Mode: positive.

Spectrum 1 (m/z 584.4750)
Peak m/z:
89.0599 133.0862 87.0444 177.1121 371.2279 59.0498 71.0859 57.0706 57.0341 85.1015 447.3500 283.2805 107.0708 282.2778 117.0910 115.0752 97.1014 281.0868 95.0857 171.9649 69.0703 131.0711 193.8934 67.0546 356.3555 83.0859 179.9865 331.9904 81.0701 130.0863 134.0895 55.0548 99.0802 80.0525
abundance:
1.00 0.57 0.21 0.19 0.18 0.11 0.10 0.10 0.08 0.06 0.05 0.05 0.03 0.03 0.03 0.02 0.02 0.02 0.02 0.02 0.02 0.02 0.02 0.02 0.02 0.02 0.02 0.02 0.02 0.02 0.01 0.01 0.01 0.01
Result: Tentatively CCCCCCCCCCCCCCOCCOCCOCCOCCOCCOCCOCCOCCO or a related isomer (C30H62O9, [M+NH4]+). tR 5.7 min.
Peak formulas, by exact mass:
57.0341 = C3H5O+
57.0706 = C4H9+
59.0498 = C3H7O+
71.0859 = C5H11+
85.1015 = C6H13+
87.0444 = C4H7O2+
89.0599 = C4H9O2+
133.0862 = C6H13O3+
177.1121 = C8H17O4+
371.2279 = C16H35O9+
Possible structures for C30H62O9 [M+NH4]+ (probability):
CCCCCCCCCCCCCCOCCOCCOCCOCCOCCOCCOCCOCCO, p=0.58
none of these, p=0.42

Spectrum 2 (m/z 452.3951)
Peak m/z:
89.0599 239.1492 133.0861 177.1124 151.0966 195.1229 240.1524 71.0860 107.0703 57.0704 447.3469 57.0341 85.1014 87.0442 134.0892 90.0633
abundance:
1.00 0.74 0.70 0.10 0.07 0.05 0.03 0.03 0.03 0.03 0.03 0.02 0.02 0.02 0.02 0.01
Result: Likely CCCCCCCCCCCCCCOCCOCCOCCOCCOCCO or a close isomer (C24H50O6, [M+NH4]+). tR 5.7 min.
Peak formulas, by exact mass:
151.0966 = C6H15O4+
195.1229 = C8H19O5+
239.1492 = C10H23O6+
Possible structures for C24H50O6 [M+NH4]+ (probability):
CCCCCCCCCCCCCCOCCOCCOCCOCCOCCO, p=0.75
none of these, p=0.25

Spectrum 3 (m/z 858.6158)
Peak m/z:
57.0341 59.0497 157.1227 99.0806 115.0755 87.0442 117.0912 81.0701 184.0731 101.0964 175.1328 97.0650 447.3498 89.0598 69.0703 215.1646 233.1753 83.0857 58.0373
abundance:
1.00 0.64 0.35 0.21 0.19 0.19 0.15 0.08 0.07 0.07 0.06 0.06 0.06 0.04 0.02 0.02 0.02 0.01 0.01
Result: Tentative composition C43H88NO15+. tR 5.7 min.
Peak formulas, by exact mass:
57.0341 = C3H5O+
59.0497 = C3H7O+
81.0701 = C6H9+
87.0442 = C4H7O2+
97.0650 = C6H9O+
99.0806 = C6H11O+
101.0964 = C6H13O+
115.0755 = C6H11O2+
117.0912 = C6H13O2+
157.1227 = C9H17O2+
175.1328 = C9H19O3+

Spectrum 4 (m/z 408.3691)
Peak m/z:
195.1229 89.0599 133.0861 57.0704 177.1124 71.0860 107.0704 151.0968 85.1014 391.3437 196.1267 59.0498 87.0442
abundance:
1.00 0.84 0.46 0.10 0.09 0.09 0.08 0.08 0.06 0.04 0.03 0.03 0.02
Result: Tentatively 2-[2-[2-(2-tetradecoxyethoxy)ethoxy]ethoxy]ethanol, CCCCCCCCCCCCCCOCCOCCOCCOCCO or a related isomer (C22H46O5, [M+NH4]+). tR 5.7 min.
Peak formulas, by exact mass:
57.0704 = C4H9+
71.0860 = C5H11+
85.1014 = C6H13+
107.0704 = C4H11O3+
151.0968 = C6H15O4+
195.1229 = C8H19O5+
391.3437 = C22H47O5+ (loss of NH3)
Possible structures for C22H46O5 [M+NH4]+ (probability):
2-[2-[2-(2-tetradecoxyethoxy)ethoxy]ethoxy]ethanol, CCCCCCCCCCCCCCOCCOCCOCCOCCO, p=0.64
none of these, p=0.36

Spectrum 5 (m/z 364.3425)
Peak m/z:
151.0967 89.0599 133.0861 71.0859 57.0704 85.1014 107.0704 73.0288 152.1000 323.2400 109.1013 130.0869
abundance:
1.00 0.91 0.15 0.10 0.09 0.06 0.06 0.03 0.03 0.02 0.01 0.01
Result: Tentatively 2-[2-(2-tetradecoxyethoxy)ethoxy]ethanol, CCCCCCCCCCCCCCOCCOCCOCCO or a related isomer (C20H42O4, [M+NH4]+). tR 5.7 min.
Peak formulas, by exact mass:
57.0704 = C4H9+
71.0859 = C5H11+
85.1014 = C6H13+
107.0704 = C4H11O3+
151.0967 = C6H15O4+
Possible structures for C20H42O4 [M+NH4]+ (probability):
2-[2-(2-tetradecoxyethoxy)ethoxy]ethanol, CCCCCCCCCCCCCCOCCOCCOCCO, p=0.59
none of these, p=0.41

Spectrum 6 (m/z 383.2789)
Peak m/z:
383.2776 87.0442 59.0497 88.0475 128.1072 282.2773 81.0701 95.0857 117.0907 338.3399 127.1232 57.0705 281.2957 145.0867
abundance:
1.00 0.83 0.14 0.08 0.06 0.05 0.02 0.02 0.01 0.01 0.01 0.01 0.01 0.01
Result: Tentative composition C22H39O5+. Another ion of the same compound would help confirm this. tR 5.7 min.
Peak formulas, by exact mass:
59.0497 = C3H7O+
87.0442 = C4H7O2+
383.2776 = precursor

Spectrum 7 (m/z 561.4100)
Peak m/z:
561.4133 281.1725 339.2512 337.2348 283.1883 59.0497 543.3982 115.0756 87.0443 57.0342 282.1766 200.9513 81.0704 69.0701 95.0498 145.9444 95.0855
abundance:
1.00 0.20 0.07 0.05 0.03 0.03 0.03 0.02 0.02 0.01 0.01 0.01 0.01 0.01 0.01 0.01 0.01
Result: Precursor loses H2O to 543.3982. Small ions: 115.0756 C6H11O2+, 87.0443 C4H7O2+, 59.0497 C3H7O+. No confident formula. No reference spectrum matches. tR 5.8 min.

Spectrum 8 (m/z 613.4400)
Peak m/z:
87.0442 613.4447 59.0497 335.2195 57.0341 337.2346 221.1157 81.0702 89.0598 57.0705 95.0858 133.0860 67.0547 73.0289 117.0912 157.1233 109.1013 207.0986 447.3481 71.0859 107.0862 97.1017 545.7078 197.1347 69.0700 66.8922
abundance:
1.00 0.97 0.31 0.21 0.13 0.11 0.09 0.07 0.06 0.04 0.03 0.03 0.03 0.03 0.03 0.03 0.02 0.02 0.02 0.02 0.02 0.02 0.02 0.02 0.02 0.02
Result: Tentative composition C36H62NaO6+. Another ion of the same compound would help confirm this. tR 5.8 min.
Peak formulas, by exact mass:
57.0341 = C3H5O+
59.0497 = C3H7O+
81.0702 = C6H9+
87.0442 = C4H7O2+
221.1157 = C11H18NaO3+
335.2195 = C18H32NaO4+
337.2346 = C18H34NaO4+
613.4447 = precursor

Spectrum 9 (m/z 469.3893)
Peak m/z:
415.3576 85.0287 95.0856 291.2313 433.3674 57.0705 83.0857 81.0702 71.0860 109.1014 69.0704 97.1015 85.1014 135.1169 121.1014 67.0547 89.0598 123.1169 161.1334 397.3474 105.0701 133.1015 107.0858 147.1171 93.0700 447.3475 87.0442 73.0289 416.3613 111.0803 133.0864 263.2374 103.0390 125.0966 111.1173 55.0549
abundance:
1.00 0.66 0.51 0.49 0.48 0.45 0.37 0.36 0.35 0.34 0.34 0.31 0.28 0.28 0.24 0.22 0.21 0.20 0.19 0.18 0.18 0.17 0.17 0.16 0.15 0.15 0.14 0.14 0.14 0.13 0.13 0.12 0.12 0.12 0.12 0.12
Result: Precursor loses 2 H2O to 433.3674, 3 H2O to 415.3576. Small ions: 161.1334 C12H17+, 147.1171 C11H15+, 135.1169 C10H15+, 133.1015 C10H13+, 133.0864 C6H13O3+, 125.0966 C8H13O+, 123.1169 C9H15+, 121.1014 C9H13+, 111.1173 C8H15+, 109.1014 C8H13+, 107.0858 C8H11+, 105.0701 C8H9+, 103.0390 C4H7O3+, 97.1015 C7H13+, 95.0856 C7H11+, 93.0700 C7H9+, 89.0598 C4H9O2+, 87.0442 C4H7O2+, 85.1014 C6H13+, 85.0287 C4H5O2+, 83.0857 C6H11+, 81.0702 C6H9+, 73.0289 C3H5O2+, 71.0860 C5H11+, 69.0704 C5H9+, 67.0547 C5H7+, 57.0705 C4H9+, 55.0549 C4H7+. Often a marker: 89.0598 (polyethylene glycol unit); isomers are possible. No confident formula. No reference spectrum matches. tR 5.8 min.

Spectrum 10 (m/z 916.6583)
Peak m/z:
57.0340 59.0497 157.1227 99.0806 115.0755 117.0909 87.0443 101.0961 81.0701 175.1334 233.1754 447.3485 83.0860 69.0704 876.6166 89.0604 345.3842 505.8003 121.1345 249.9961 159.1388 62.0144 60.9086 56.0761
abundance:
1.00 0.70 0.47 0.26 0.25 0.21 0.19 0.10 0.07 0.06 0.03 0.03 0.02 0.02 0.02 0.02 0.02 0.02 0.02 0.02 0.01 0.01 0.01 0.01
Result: Tentatively CCCCCCCCC=CCCCCCCCC(=O)OCCOCCOCCOCCOCCOCCOCCOCCOCCOCCOCCOCCOCCOCCO or a related isomer (C46H90O16, [M+NH4]+). This scan alone may not settle the call. tR 5.8 min.
Peak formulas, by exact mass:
57.0340 = C3H5O+
59.0497 = C3H7O+
81.0701 = C6H9+
87.0443 = C4H7O2+
99.0806 = C6H11O+
101.0961 = C6H13O+
115.0755 = C6H11O2+
117.0909 = C6H13O2+
157.1227 = C9H17O2+
175.1334 = C9H19O3+
Possible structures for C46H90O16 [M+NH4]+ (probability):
CCCCCCCCC=CCCCCCCCC(=O)OCCOCCOCCOCCOCCOCCOCCOCCOCCOCCOCCOCCOCCOCCO, p=0.68
none of these, p=0.32

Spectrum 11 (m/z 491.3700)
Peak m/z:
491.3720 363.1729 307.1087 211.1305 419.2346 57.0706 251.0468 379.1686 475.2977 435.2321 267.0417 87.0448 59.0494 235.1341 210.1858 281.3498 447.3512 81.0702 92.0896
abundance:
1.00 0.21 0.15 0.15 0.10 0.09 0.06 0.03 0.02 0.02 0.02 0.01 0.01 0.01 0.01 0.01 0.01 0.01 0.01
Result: Tentative composition C30H51O5+. This scan alone may not settle the call. tR 5.8 min.

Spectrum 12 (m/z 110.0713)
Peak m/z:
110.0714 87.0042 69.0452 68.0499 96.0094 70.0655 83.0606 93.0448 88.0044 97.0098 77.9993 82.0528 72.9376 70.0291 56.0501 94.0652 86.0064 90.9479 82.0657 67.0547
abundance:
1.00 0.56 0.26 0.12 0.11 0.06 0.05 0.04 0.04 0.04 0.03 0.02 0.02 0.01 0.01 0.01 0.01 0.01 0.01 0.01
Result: Tentative composition C5H8N3+. tR 5.8 min.

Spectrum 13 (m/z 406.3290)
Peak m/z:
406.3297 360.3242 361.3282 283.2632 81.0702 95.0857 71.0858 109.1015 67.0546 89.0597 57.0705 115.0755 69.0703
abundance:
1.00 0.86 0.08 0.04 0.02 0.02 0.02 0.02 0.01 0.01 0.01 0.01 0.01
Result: The ion is C23H45NNaO3+. This scan alone may not settle the call. tR 5.8 min.
Peak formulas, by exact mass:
283.2632 = C18H35O2+ (loss of C5H10NNaO)
360.3242 = C22H43NNaO+ (loss of CH2O2)
406.3297 = precursor
Possible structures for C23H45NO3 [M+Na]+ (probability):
Serinolamide A, CCCCCCCCCCCCCC=CCCC(=O)N(C)C(CO)COC, p=0.23
11-(dodecanoylamino)undecanoic acid, CCCCCCCCCCCC(=O)NCCCCCCCCCCC(=O)O, p=0.03
none of these, p=0.74

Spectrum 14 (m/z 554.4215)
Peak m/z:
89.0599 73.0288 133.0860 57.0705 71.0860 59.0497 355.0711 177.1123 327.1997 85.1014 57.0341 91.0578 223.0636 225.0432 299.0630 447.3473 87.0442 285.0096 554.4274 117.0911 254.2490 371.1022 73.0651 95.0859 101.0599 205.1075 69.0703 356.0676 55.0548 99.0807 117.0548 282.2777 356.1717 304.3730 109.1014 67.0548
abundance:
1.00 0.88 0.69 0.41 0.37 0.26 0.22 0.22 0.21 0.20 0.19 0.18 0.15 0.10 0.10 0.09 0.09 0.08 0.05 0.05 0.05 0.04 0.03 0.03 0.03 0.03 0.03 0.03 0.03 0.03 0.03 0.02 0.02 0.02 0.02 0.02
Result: Small ions: 89.0599 C4H9O2+, 87.0442 C4H7O2+, 85.1014 C6H13+, 73.0288 C3H5O2+, 71.0860 C5H11+, 59.0497 C3H7O+, 57.0705 C4H9+, 57.0341 C3H5O+. Often a marker: 89.0599 (polyethylene glycol unit); isomers are possible. No confident formula. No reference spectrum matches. tR 5.8 min.

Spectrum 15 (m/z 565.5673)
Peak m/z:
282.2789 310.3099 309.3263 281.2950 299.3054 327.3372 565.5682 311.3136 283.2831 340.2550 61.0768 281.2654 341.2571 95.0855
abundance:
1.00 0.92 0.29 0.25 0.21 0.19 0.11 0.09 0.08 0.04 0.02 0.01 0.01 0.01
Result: Likely N-[2-(hexadecanoylamino)ethyl]octadecanamide, CCCCCCCCCCCCCCCCCC(=O)NCCNC(=O)CCCCCCCCCCCCCCC or a close isomer (C36H72N2O2, [M+H]+). tR 5.8 min.
Peak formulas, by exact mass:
281.2950 = C18H37N2+
282.2789 = C18H36NO+
299.3054 = C18H39N2O+
309.3263 = C20H41N2+
310.3099 = C20H40NO+
327.3372 = C20H43N2O+
565.5682 = precursor
Possible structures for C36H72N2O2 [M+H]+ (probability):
N-[2-(hexadecanoylamino)ethyl]octadecanamide, CCCCCCCCCCCCCCCCCC(=O)NCCNC(=O)CCCCCCCCCCCCCCC, p=0.73
none of these, p=0.27

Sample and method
Organism or sample type: Homo sapiens
Acquired on: Q Exactive
Preparation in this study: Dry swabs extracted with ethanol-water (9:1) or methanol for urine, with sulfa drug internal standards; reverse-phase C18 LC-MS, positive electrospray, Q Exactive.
Extract: methanol
Method: C18 positive ESI, Q Exactive
Clinical group: healthy
Material: urine
Title: Amerindians UrbanizationGradient
